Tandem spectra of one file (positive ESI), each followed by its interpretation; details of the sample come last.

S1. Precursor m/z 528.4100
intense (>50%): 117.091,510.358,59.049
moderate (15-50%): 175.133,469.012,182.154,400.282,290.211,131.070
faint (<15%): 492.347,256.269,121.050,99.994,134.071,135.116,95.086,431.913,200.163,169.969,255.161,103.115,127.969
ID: The ion is C26H58NO9+. Class: Organooxygen compounds. A better scan would help confirm this. Observed at 7.1 min.
Peak formulas, by exact mass: 59.049 = C3H7O+ | 95.086 = C7H11+ | 117.091 = C6H13O2+ | 121.050 = C4H9O4+ | 131.070 = C6H11O3+ | 135.116 = C10H15+ | 175.133 = C9H19O3+ | 182.154 = C11H20NO+ | 290.211 = C18H28NO2+

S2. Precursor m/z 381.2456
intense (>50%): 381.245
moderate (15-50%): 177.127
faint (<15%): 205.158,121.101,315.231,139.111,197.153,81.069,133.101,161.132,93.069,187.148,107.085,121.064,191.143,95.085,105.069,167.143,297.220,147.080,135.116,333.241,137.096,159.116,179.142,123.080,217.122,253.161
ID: Precursor loses CH4S to 333.241. Tentative formulas, best first: C22H37O3S+ 0.75. If C22H37O3S+: assigned ions: 333.241 C21H33O3+, 315.231 C21H31O2+, 297.220 C21H29O+, 253.161 C15H25OS+, 217.122 C14H17O2+, 205.158 C14H21O+, 197.153 C12H21O2+, 191.143 C13H19O+, 187.148 C14H19+, 179.142 C12H19O+, 177.127 C12H17O+, 167.143 C11H19O+, 161.132 C12H17+, 159.116 C12H15+, 147.080 C10H11O+, 139.111 C9H15O+, 137.096 C9H13O+, 135.116 C10H15+, 133.101 C10H13+, 123.080 C8H11O+, 121.101 C9H13+, 121.064 C8H9O+, 107.085 C8H11+, 105.069 C8H9+, 95.085 C7H11+, 93.069 C7H9+, 81.069 C6H9+. Observed at 7.2 min.

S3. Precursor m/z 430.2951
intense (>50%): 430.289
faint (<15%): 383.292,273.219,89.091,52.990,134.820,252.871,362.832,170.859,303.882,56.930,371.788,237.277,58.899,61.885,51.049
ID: Best ion formula, uncertain: C26H40NO4+. Observed at 7.2 min.

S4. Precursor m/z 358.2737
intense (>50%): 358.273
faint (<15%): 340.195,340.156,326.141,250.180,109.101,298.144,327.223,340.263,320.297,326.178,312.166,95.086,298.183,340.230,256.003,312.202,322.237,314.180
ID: Precursor loses H2O to 340.263. Fragments with one fitting formula: 109.101 C8H13+, 95.086 C7H11+. Observed at 7.3 min.

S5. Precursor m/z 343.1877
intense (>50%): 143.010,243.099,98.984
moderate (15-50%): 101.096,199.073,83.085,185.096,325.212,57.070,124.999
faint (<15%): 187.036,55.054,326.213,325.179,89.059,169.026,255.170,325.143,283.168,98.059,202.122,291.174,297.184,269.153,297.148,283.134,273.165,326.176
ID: [M+H]+ of C14H31O7P; a weak lead is bis(2-butoxyethyl) 2-hydroxyethyl phosphate, CCCCOCCOP(=O)(OCCO)OCCOCCCC or something close to it. Class: Organic phosphoric acids and derivatives. Observed at 7.3 min.
Peak formulas, by exact mass: 55.054 = C4H7+ | 57.070 = C4H9+ | 83.085 = C6H11+ | 89.059 = C4H9O2+ | 98.984 = H4O4P+ | 101.096 = C6H13O+ | 124.999 = C2H6O4P+ | 143.010 = C2H8O5P+ | 169.026 = C4H10O5P+ | 185.096 = C13H13O+ | 187.036 = C4H12O6P+ | 199.073 = C6H16O5P+ | 243.099 = C8H20O6P+
Possible structures for C14H31O7P [M+H]+ (probability): bis(2-butoxyethyl) 2-hydroxyethyl phosphate, CCCCOCCOP(=O)(OCCO)OCCOCCCC: 0.39 | CCCCOCCOCCOP(=O)(O)OCCOCCCC (in silico): 0.04 | none of these: 0.57

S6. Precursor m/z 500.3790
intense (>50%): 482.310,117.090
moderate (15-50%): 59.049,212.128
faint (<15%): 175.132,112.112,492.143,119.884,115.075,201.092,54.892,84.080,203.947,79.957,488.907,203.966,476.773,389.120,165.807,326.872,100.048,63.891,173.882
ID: Best ion formula, uncertain: C24H54NO9+. Observed at 7.3 min.

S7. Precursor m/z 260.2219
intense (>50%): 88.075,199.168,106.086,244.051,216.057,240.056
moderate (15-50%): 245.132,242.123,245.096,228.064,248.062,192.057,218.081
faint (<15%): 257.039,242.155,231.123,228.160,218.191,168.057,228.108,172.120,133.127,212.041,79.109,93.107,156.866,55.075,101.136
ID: The ion is C14H30NO3+. A better scan would help confirm this. Observed at 7.3 min.

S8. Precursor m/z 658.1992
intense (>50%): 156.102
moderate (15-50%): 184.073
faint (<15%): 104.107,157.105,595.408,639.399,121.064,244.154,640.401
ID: Fragments with one fitting formula: 156.102 C8H14NO2+, 104.107 C5H14NO+. Tentative formulas, best first: C28H36NO17+ 0.16. Observed at 7.4 min.

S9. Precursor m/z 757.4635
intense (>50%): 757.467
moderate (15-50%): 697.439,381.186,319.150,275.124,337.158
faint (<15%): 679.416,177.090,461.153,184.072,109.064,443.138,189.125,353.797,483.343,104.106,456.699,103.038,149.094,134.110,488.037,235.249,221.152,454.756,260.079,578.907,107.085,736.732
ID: Precursor loses C2H4O2 to 697.439, C6H6 to 679.416. Fragments with one fitting formula: 109.064 C7H9O+, 107.085 C8H11+, 103.038 C4H7O3+. Observed at 7.4 min.

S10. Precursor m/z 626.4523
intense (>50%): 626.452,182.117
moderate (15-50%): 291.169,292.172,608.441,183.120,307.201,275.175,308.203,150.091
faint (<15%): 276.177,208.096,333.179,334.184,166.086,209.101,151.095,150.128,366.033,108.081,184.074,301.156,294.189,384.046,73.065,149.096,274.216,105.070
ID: Precursor loses H2O to 608.441. Fragments with one fitting formula: 150.091 C9H12NO+. Observed at 7.5 min.

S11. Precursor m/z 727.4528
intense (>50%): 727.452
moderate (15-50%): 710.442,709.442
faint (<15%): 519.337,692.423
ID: Best ion formula, uncertain: C41H63N2O9+. A better scan would help confirm this. Observed at 7.6 min.

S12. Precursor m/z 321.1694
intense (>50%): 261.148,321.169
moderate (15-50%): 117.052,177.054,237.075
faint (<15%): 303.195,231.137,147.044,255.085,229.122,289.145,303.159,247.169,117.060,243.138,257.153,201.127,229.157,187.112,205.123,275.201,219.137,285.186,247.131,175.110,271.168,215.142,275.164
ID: C18H25O5+; most likely C18H24O5 as [M+H]+. No structure assigned. Observed at 7.7 min.
Peak formulas, by exact mass: 147.044 = C9H7O2+ | 177.054 = C10H9O3+ | 229.122 = C15H17O2+ (C3H8O3 lost) | 231.137 = C15H19O2+ (C3H6O3 lost) | 237.075 = C12H13O5+ (C6H12 lost) | 261.148 = C16H21O3+ (C2H4O2 lost) | 321.169 = precursor

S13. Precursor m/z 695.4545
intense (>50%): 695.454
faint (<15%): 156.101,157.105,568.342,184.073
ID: Best ion formula, uncertain: C33H68NaO13+. Another ion of the same compound would help confirm this. Observed at 7.7 min.

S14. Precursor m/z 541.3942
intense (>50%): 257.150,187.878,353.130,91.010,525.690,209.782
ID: The ion is C27H57O10+. A better scan would help confirm this. Observed at 7.7 min.

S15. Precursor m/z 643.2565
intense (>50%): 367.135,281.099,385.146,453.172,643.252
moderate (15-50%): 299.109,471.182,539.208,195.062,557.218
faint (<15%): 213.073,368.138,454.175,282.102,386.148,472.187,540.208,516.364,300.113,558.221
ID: Likely CC(O)CC(=O)OC(C)CC(=O)OC(C)CC(=O)OC(C)CC(=O)OC(C)CC(=O)OC(C)CC(=O)OC(C)CC(=O)O (C28H44O15, [M+Na]+). Class: Carboxylic acids and derivatives. Observed at 7.7 min.
Peak formulas, by exact mass: 195.062 = C8H12NaO4+ | 213.073 = C8H14NaO5+ | 281.099 = C12H18NaO6+ | 299.109 = C12H20NaO7+ | 367.135 = C16H24NaO8+ | 385.146 = C16H26NaO9+ | 453.172 = C20H30NaO10+ | 471.182 = C20H32NaO11+ | 539.208 = C24H36NaO12+ | 557.218 = C24H38NaO13+ (C4H6O2 lost) | 643.252 = precursor
Possible structures for C28H44O15 [M+Na]+ (probability): CC(O)CC(=O)OC(C)CC(=O)OC(C)CC(=O)OC(C)CC(=O)OC(C)CC(=O)OC(C)CC(=O)OC(C)CC(=O)O: 0.80 | none of these: 0.20

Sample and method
Source given for the study: environmental samples
MS platform: LTQ Orbitrap Elite
Material: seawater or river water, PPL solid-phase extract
Dataset: IB2020 Ocean-Air transport Non-targted MS/MS pos/neg mode (Full Dataset)
